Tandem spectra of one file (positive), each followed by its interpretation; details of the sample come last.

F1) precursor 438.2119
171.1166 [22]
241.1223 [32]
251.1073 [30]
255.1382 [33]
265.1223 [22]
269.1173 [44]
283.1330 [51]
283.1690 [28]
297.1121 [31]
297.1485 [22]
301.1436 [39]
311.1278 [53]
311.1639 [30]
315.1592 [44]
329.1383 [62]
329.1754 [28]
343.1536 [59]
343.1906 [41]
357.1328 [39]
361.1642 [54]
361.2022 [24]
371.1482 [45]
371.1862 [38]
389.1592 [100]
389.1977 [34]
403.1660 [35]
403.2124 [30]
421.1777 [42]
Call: Likely formula C22H28O8 ([M+NH4]+, ion C22H32NO8+). Retention 547 s.

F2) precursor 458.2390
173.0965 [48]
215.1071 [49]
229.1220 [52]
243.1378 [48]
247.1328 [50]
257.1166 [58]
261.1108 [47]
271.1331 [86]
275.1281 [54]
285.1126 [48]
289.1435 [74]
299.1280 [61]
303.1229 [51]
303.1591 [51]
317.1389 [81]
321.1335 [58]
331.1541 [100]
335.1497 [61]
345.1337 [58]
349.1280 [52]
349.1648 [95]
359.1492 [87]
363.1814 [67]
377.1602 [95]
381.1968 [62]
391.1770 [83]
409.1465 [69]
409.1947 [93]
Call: The ion is C22H36NO9+. Retention 547 s.

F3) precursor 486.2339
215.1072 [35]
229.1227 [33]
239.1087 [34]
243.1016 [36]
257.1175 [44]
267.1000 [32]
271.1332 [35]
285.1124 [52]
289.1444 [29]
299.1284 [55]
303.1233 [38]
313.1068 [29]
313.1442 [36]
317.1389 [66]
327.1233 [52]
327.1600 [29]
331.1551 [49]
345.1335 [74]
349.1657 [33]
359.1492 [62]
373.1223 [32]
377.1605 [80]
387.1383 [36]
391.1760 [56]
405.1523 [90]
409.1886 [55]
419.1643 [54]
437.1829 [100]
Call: Likely formula C23H32O10 ([M+NH4]+, ion C23H36NO10+). Retention 548 s.

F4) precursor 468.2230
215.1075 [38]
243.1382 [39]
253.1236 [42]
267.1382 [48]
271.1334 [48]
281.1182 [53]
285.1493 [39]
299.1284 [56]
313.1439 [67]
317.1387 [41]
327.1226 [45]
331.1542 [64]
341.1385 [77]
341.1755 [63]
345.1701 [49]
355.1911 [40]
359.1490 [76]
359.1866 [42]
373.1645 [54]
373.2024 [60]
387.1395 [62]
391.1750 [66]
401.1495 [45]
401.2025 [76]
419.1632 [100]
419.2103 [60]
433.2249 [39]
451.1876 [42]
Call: Likely formula C23H30O9 ([M+NH4]+, ion C23H34NO9+). Retention 549 s.

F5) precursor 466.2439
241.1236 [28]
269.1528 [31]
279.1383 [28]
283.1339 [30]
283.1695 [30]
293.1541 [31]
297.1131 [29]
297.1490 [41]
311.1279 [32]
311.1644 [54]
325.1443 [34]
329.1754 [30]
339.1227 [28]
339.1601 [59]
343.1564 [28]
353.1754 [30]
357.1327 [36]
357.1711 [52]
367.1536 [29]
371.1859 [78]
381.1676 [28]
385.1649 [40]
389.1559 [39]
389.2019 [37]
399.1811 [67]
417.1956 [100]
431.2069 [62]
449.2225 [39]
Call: The ion is C24H36NO8+. This scan alone may not settle the call. Retention 550 s.

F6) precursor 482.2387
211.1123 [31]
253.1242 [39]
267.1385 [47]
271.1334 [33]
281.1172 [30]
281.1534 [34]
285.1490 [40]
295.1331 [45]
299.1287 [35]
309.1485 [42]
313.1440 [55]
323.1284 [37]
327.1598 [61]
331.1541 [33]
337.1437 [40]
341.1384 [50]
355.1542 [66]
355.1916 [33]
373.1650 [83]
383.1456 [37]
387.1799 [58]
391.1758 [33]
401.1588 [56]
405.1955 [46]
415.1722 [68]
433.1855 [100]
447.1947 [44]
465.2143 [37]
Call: Likely formula C24H32O9 ([M+NH4]+, ion C24H36NO9+). Retention 550 s.

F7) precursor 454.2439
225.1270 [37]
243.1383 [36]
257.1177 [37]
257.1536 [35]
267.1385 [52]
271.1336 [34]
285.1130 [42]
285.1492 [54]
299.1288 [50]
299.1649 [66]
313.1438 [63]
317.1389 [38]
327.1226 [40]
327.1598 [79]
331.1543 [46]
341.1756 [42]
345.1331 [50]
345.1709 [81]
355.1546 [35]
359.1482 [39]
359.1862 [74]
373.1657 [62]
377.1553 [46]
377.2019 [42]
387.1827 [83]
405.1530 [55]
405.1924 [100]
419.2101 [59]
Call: Likely formula C23H32O8 ([M+NH4]+, ion C23H36NO8+). Retention 551 s.

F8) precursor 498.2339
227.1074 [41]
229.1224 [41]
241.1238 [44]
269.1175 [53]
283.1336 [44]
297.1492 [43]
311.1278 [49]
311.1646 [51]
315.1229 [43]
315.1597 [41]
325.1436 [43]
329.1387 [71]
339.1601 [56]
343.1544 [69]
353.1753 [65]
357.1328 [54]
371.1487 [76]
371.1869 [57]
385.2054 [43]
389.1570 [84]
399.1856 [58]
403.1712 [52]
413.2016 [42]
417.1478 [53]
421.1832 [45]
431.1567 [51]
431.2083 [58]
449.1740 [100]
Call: Tentative composition C24H36NO10+. Retention 551 s.

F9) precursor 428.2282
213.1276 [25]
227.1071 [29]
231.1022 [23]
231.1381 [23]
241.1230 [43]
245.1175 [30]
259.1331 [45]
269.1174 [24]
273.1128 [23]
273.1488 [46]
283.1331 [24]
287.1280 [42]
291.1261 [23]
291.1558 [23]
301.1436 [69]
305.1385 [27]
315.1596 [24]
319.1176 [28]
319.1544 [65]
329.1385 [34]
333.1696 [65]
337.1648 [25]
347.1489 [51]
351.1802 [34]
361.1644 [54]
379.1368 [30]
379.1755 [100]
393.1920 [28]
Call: Likely formula C21H30O8 ([M+NH4]+, ion C21H34NO8+). Retention 552 s.

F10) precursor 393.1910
157.1015 [40] (C12H13+)
171.1165 [36]
185.0959 [35] (C13H13O+)
199.1120 [38] (C14H15O+)
213.0919 [36] (C14H13O2+)
213.1275 [56] (C15H17O+)
227.1068 [52] (C15H15O2+)
227.1426 [37]
237.1273 [34]
241.1229 [70] (C16H17O2+)
255.1385 [65] (C17H19O2+)
259.1324 [39]
269.1175 [45]
273.1146 [40]
273.1475 [53]
283.1333 [69] (C18H19O3+)
287.1284 [36] (C17H19O4+)
297.1488 [39] (C19H21O3+ (loss of C2H8O4))
301.1440 [87] (C18H21O4+ (loss of C3H8O3))
315.1596 [78] (C19H23O4+ (loss of C2H6O3))
326.1469 [51]
329.1389 [55] (C19H21O5+ (loss of C2H8O2))
333.1700 [48] (C19H25O5+ (loss of C2H4O2))
343.1544 [61] (C20H23O5+ (loss of CH6O2))
344.1575 [100]
361.1649 [84] (C20H25O6+ (loss of CH4O))
362.1680 [64]
393.1939 [86] (precursor)
Call: Likely formula C21H28O7 ([M+H]+, ion C21H29O7+). (p = 0.80). Retention 552 s.

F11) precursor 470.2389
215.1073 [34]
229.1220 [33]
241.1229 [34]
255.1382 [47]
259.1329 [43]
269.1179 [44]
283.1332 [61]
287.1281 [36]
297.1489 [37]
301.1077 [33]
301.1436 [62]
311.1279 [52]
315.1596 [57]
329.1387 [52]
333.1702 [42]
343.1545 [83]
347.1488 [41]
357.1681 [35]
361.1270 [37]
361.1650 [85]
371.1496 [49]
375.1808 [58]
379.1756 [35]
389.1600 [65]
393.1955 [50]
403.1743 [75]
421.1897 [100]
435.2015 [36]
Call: Likely formula C23H32O9 ([M+NH4]+, ion C23H36NO9+). Retention 553 s.

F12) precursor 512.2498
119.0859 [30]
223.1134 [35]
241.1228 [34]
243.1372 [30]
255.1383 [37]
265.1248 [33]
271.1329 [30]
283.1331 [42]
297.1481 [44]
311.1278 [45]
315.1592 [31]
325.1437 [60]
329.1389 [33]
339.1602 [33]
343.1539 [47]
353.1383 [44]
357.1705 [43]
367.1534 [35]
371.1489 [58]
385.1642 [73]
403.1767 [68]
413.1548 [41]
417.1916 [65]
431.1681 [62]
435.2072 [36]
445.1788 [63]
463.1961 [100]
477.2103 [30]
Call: Likely formula C25H34O10 ([M+NH4]+, ion C25H38NO10+). Retention 555 s.

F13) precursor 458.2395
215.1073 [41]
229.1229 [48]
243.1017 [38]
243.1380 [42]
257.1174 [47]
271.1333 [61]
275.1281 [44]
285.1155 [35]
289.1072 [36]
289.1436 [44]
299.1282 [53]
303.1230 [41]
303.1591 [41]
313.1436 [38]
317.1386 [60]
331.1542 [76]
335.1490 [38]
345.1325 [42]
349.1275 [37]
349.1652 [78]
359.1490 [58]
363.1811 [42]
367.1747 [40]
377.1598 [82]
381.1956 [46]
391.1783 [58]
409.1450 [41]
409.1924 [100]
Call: The ion is C22H36NO9+. Retention 555 s.

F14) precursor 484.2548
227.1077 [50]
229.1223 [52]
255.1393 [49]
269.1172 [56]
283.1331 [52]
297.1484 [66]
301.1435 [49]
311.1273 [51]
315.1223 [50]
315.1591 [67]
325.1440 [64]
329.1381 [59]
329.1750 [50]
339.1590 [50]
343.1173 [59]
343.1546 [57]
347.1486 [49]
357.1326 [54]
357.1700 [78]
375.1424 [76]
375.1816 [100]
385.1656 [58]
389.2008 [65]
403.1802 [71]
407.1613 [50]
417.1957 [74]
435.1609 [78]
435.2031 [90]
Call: Tentative composition C24H38NO9+. This ion alone may not settle the call. Much of the strong signal is not assigned to this ion. Retention 556 s.

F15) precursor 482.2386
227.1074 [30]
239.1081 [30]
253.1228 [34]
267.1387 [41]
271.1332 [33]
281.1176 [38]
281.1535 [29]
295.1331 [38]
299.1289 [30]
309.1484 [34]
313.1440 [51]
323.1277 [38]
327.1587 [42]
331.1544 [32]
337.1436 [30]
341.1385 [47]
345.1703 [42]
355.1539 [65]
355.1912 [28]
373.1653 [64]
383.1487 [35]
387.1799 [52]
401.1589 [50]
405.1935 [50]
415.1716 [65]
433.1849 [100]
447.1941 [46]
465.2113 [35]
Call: Likely formula C24H32O9 ([M+NH4]+, ion C24H36NO9+). Retention 557 s.

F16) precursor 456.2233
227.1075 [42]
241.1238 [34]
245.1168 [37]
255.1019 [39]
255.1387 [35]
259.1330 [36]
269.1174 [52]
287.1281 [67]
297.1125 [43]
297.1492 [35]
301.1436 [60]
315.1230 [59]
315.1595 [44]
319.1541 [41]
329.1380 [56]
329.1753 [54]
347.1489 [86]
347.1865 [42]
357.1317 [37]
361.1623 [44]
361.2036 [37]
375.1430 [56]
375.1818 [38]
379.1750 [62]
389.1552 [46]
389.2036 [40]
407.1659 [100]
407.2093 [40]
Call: Likely formula C22H30O9 ([M+NH4]+, ion C22H34NO9+). Retention 557 s.

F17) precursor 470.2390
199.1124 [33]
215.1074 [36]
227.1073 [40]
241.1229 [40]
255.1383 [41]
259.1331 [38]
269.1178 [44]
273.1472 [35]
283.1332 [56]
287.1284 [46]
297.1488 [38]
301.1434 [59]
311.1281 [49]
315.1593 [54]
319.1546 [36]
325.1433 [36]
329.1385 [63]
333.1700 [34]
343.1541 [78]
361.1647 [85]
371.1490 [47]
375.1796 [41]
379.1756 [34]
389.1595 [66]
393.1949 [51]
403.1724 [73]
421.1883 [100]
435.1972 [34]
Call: Likely formula C23H32O9 ([M+NH4]+, ion C23H36NO9+). Retention 559 s.

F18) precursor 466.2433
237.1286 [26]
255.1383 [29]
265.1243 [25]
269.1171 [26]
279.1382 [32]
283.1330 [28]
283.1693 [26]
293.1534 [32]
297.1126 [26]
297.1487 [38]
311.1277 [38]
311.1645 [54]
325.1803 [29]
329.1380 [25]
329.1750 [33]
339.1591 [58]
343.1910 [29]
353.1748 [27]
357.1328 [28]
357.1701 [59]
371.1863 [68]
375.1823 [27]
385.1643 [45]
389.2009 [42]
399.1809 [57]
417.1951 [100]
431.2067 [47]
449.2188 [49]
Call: Likely formula C24H32O8 ([M+NH4]+, ion C24H36NO8+). Retention 559 s.

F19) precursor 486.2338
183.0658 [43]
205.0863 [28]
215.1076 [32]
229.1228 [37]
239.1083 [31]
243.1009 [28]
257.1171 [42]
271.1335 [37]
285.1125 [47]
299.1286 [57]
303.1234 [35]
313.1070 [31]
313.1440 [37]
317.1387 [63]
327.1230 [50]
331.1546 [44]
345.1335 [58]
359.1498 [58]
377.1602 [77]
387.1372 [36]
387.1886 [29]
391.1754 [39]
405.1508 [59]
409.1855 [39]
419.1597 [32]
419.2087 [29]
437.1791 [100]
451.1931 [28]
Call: Likely formula C23H32O10 ([M+NH4]+, ion C23H36NO10+). Retention 562 s.

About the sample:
Source given for the study: environmental samples
Acquired on: Q Exactive
This injection: extract: solid-phase extraction, PPL cartridge; material: seawater dissolved organic matter; setting: California Current Ecosystem, open ocean
Title: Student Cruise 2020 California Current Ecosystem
